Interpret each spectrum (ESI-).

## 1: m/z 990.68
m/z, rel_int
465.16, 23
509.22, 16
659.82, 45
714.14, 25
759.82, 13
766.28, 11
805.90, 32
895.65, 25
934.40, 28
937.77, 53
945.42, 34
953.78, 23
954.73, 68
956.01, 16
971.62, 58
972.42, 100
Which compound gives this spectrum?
Tentative composition C56H97NO11P-. This scan alone may not settle the call. Retention 56.8 min. CE 35.

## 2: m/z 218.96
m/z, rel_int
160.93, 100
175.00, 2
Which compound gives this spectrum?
The ion is C8H5Cl2O3-. This scan alone may not settle the call. Retention 56.9 min. CE 35.

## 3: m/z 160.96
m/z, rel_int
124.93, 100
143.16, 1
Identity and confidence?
Tentative composition C6H3Cl2O-. Possibly formed in the source. Retention 56.9 min. CE 35.

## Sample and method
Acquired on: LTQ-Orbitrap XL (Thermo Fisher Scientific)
Sample metadata: a blank or control run
Study: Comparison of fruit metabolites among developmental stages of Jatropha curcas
